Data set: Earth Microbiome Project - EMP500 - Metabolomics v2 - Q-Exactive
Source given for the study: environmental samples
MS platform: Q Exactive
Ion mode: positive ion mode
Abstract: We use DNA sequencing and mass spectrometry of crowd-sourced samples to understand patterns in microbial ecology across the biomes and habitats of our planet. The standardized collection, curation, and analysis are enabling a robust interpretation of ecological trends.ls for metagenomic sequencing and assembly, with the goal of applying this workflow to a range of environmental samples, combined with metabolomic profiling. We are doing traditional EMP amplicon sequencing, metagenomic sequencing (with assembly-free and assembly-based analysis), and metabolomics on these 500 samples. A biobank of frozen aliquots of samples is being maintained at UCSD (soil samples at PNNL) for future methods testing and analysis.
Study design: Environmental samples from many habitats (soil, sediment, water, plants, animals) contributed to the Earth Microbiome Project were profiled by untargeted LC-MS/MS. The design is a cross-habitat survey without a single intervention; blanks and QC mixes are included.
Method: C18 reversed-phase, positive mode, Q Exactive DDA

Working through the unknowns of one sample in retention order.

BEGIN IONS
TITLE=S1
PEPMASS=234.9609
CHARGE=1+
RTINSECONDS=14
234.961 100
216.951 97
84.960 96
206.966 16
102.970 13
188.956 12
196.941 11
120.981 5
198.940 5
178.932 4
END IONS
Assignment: Reads as inorganic or metal-containing ion.

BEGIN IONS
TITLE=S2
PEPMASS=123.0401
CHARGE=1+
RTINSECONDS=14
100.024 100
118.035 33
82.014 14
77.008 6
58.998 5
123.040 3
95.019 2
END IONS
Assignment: Reads as magnesium adduct ion (MgC4H7N2O+).

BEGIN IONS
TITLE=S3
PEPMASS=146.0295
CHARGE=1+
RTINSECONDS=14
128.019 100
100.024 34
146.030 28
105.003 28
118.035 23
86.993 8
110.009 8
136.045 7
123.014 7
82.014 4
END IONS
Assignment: Reads as magnesium adduct ion (MgC3H8NO4+).

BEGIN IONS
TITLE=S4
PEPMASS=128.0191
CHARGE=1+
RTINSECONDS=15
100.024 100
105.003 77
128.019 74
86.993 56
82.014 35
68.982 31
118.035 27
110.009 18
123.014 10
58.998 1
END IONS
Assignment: Reads as magnesium adduct ion (MgC3H6NO3+).

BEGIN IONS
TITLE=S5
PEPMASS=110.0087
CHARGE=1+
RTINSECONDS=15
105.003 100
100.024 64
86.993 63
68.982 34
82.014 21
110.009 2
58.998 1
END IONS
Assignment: Reads as magnesium adduct ion (MgC3H4NO2+).

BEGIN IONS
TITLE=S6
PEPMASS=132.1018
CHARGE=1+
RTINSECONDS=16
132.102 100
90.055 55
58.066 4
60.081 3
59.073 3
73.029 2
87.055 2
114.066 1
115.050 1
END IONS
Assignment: Precursor loses C3H6 to 90.055. Main product ions: 90.055 C3H8NO2+, 60.081 C3H10N+, 58.066 C3H8N+. C6H14NO2+; most likely C6H13NO2 as [M+H]+. No structure assigned.

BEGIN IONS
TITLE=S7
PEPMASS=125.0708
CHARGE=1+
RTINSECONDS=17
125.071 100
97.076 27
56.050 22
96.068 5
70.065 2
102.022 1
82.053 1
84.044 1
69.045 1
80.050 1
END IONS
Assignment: Precursor loses CO to 97.076. Assigned ions: 97.076 C5H9N2+, 56.050 C3H6N+. C6H9N2O+; most likely C6H8N2O as [M+H]+. No structure assigned.

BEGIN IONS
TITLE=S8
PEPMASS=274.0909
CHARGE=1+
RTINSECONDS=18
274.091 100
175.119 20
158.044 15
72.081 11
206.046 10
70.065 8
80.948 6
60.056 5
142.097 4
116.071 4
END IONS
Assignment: The ion is C10H13N5NaO3+. This ion alone may not settle the call.
